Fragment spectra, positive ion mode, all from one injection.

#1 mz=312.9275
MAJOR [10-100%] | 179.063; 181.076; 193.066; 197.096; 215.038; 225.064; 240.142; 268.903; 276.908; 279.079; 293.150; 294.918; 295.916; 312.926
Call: Reads as inorganic or metal-containing ion. This scan alone may not settle the call. (p = 0.51). It comes off at 1.2 min.

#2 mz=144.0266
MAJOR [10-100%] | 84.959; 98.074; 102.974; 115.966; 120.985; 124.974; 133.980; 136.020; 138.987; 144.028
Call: Reads as inorganic or metal-containing ion. (p = 0.80). It comes off at 1.2 min.

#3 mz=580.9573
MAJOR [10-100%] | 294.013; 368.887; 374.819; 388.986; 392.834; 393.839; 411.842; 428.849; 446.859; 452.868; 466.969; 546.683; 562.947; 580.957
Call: Mass differences fit H2O to 562.947. No formula scored well. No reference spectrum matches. It comes off at 1.2 min.

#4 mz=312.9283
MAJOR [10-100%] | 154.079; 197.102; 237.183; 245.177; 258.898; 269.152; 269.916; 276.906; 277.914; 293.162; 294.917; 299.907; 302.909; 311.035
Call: Mass differences fit H2O to 294.917, 2 H2O to 276.906, 3 H2O to 258.898. No formula scored well. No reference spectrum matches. It comes off at 1.2 min.

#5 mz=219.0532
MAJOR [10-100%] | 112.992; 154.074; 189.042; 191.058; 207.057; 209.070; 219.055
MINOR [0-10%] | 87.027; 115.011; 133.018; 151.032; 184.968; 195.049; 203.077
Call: Probably not a sample metabolite as such: calcium adduct ion, CaC7H15O5+. This scan alone may not settle the call. (p = 0.88). It comes off at 1.2 min.

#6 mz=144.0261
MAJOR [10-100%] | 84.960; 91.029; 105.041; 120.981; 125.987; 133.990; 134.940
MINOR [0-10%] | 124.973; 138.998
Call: Reads as inorganic or metal-containing ion. This scan alone may not settle the call. (p = 0.78). It comes off at 1.3 min.

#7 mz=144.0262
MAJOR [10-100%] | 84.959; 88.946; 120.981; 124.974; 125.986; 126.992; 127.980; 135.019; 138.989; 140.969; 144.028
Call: Reads as inorganic or metal-containing ion. This scan alone may not settle the call. (p = 0.75). It comes off at 1.3 min.

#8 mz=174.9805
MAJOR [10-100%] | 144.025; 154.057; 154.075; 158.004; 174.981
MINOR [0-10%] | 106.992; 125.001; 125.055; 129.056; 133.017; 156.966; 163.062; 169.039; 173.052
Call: Reads as inorganic or metal-containing ion. This scan alone may not settle the call. (p = 0.70). It comes off at 1.3 min.

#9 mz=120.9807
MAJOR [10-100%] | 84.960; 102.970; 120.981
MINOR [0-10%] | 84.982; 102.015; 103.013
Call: Mass differences fit H2O to 102.970, 2 H2O to 84.960. No formula scored well. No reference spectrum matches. It comes off at 1.3 min.

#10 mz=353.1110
MAJOR [10-100%] | 219.053; 237.065 [C14H9N2O2+]; 263.080 [C16H11N2O2+ (C3H6O3 lost)]; 307.107 [C18H15N2O3+ (CH2O2 lost)]
MINOR [0-10%] | 191.060 [C13H7N2+]; 209.071 [C13H9N2O+]; 238.067; 255.049; 281.091 [C16H13N2O3+ (C3H4O2 lost)]; 308.109; 308.142; 333.028
Call: Best ion formula, uncertain: C19H17N2O5+. This scan alone may not settle the call. (p = 0.72). It comes off at 1.4 min.

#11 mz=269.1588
MAJOR [10-100%] | 101.060 [C5H9O2+]; 135.103 [C6H15O3+]; 145.085 [C7H13O3+]; 163.097 [C7H15O4+]; 234.953; 269.159 [C11H25O7+ (precursor)]
MINOR [0-10%] | 89.060 [C4H9O2+]; 117.091 [C6H13O2+]; 133.088; 151.094; 157.086 [C8H13O3+]; 189.115; 216.939; 252.962
Call: Likely formula C11H24O7 ([M+H]+, ion C11H25O7+). This scan alone may not settle the call. (p = 0.79). It comes off at 1.4 min.
Chance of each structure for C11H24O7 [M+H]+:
OCCOCCOCCOCOCCOCCO: 0.08
1,3-bis[2-(2-hydroxyethoxy)ethoxy]propan-2-ol, OCCOCCOCC(O)COCCOCCO: 0.06
OCCOCCOCCOCC(CO)(CO)CO: 0.04
OCCOCCOCCOCCOCC(O)CO: 0.03
not listed: 0.79

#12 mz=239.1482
MAJOR [10-100%] | 89.060 [C4H9O2+ from *CCOCCO]; 133.086 [C6H13O3+ from *CCOCCOCCO]; 177.111 [C8H17O4+ from *CCOCCOCCOCCO]; 239.149 [C10H23O6+ (precursor)]
MINOR [0-10%] | 89.083; 90.060; 107.071 [C4H11O3+ from *OCCOCCO]; 134.090; 151.097 [C6H15O4+ from *OCCOCCOCCO]; 195.123 [C8H19O5+ (C2H4O lost)]; 220.059; 221.139 [C10H21O5+ (H2O lost)]; 223.046; 237.075
Call: Likely pentaethylene glycol, OCCOCCOCCOCCOCCO (C10H22O6, [M+H]+). (p = 0.85). It comes off at 1.4 min.
Chance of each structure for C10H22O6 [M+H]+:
pentaethylene glycol, OCCOCCOCCOCCOCCO: 0.85
not listed: 0.15

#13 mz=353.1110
MAJOR [10-100%] | 219.054; 237.065 [C14H9N2O2+]; 263.080 [C16H11N2O2+ (C3H6O3 lost)]; 307.107 [C18H15N2O3+ (CH2O2 lost)]
MINOR [0-10%] | 175.027; 191.059; 207.053; 209.069; 255.046; 281.093 [C16H13N2O3+ (C3H4O2 lost)]; 308.112; 353.110 [C19H17N2O5+ (precursor)]
Call: Best ion formula, uncertain: C19H17N2O5+. This scan alone may not settle the call. (p = 0.72). It comes off at 1.4 min.

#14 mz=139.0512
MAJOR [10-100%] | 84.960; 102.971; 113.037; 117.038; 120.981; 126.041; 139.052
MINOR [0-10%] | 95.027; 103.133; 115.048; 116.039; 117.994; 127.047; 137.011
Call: Best ion formula, uncertain: C6H7N2O2+. May be an in-source fragment. It comes off at 1.4 min.

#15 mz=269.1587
MAJOR [10-100%] | 101.060 [C5H9O2+]; 133.085 [C6H13O3+]; 135.101 [C6H15O3+]; 145.086 [C7H13O3+]; 163.098 [C7H15O4+]; 234.950; 269.160 [C11H25O7+ (precursor)]
MINOR [0-10%] | 89.059 [C4H9O2+]; 107.071 [C4H11O3+]; 189.113 [C9H17O4+ (C2H8O3 lost)]; 207.115; 214.917; 225.132 [C9H21O6+ (C2H4O lost)]; 252.963
Call: Likely formula C11H24O7 ([M+H]+, ion C11H25O7+). This scan alone may not settle the call. (p = 0.89). It comes off at 1.4 min.
Chance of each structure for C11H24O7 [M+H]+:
1,3-bis[2-(2-hydroxyethoxy)ethoxy]propan-2-ol, OCCOCCOCC(O)COCCOCCO: 0.12
OCCOCCOCCOCC(O)COCCO (in silico): 0.07
OCCOCCOCCOCCOCC(O)CO: 0.06
2-[2-[1,3-bis(2-hydroxyethoxy)propan-2-yloxy]ethoxy]ethanol, OCCOCCOC(COCCO)COCCO: 0.03
not listed: 0.72

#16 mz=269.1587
MAJOR [10-100%] | 89.061 [C4H9O2+]; 101.059 [C5H9O2+]; 135.104; 145.086 [C7H13O3+]; 163.095; 207.123 [C9H19O5+ (C2H6O2 lost)]; 234.953; 269.159 [C11H25O7+ (precursor)]
MINOR [0-10%] | 146.089; 216.940; 239.148 [C10H23O6+ (CH2O lost)]; 250.937; 251.151 [C11H23O6+ (H2O lost)]; 252.963
Call: Likely formula C11H24O7 ([M+H]+, ion C11H25O7+). This scan alone may not settle the call. (p = 0.88). It comes off at 1.4 min.
Chance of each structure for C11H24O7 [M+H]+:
1,3-bis[2-(2-hydroxyethoxy)ethoxy]propan-2-ol, OCCOCCOCC(O)COCCOCCO: 0.12
OCCOCCOCCOCC(O)COCCO (in silico): 0.07
OCCOCCOCCOCCOCC(O)CO: 0.06
2-[2-[1,3-bis(2-hydroxyethoxy)propan-2-yloxy]ethoxy]ethanol, OCCOCCOC(COCCO)COCCO: 0.03
not listed: 0.72

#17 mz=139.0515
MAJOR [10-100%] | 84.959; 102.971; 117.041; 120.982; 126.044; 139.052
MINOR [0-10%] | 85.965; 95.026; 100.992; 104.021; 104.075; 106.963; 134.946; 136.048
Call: Best ion formula, uncertain: C6H7N2O2+. May be an in-source fragment. It comes off at 1.4 min.

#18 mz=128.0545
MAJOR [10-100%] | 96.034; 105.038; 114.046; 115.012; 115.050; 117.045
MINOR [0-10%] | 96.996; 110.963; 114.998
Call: Best ion formula, uncertain: C6H10NS+. This scan alone may not settle the call. Much of the strong signal is not assigned to this ion. It comes off at 1.5 min.

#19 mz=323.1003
MAJOR [10-100%] | 207.054 [C13H7N2O+]; 233.071 [C15H9N2O+ (C3H6O3 lost)]; 251.079; 277.097 [C17H13N2O2+ (CH2O2 lost)]; 278.099; 295.107 [C17H15N2O3+ (CO lost)]; 323.101 [C18H15N2O4+ (precursor)]
MINOR [0-10%] | 189.043
Call: Best ion formula, uncertain: C18H15N2O4+. This scan alone may not settle the call. (p = 0.69). It comes off at 1.5 min.

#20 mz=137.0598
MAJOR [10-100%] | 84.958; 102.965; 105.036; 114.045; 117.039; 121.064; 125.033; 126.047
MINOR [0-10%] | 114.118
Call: Composition C8H9O2+; not identified further. This scan alone may not settle the call. Much of the strong signal is not assigned to this ion. It comes off at 1.5 min.

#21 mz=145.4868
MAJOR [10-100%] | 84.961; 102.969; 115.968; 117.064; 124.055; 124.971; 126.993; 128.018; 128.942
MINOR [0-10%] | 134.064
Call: Reads as inorganic or metal-containing ion. This scan alone may not settle the call. (p = 0.54). It comes off at 1.5 min.

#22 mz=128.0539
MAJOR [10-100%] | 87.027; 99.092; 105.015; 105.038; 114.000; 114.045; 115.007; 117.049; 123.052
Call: Best ion formula, uncertain: C6H10NS+. This scan alone may not settle the call. Much of the strong signal is not assigned to this ion. It comes off at 1.5 min.

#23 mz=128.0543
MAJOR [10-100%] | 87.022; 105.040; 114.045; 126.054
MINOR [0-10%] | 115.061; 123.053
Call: Best ion formula, uncertain: C6H10NS+. This scan alone may not settle the call. Much of the strong signal is not assigned to this ion. It comes off at 1.5 min.

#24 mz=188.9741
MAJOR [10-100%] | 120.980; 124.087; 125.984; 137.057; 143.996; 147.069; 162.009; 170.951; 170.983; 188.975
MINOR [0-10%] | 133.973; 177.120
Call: Reads as inorganic or metal-containing ion. This scan alone may not settle the call. (p = 0.78). It comes off at 1.6 min.

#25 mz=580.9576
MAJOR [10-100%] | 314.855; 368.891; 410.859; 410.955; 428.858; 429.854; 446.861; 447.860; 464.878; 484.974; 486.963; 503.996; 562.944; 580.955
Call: Mass differences fit H2O to 562.944. No formula scored well. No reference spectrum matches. It comes off at 1.6 min.

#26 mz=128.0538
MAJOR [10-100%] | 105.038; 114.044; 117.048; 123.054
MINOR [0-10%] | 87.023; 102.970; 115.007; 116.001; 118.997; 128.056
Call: Composition C6H10NS+; not identified further. This scan alone may not settle the call. Much of the strong signal is not assigned to this ion. It comes off at 1.6 min.

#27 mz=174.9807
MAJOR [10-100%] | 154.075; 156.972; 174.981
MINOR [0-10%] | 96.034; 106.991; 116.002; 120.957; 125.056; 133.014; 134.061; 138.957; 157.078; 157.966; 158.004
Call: Reads as inorganic or metal-containing ion. This scan alone may not settle the call. (p = 0.76). It comes off at 1.6 min.

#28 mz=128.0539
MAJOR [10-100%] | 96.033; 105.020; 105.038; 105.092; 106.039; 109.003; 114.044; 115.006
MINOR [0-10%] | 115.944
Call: Best ion formula, uncertain: C6H10NS+. This scan alone may not settle the call. Much of the strong signal is not assigned to this ion. It comes off at 1.6 min.

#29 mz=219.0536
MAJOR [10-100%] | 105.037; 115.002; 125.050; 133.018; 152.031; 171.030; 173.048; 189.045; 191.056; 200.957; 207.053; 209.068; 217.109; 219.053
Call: Probably not a sample metabolite as such: calcium adduct ion, CaC7H15O5+. (p = 0.92). It comes off at 1.6 min.

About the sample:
Organism: Homo sapiens
Acquired on: maXis
Sample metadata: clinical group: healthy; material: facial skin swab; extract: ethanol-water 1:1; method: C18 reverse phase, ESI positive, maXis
Title: Shiseido skin samples
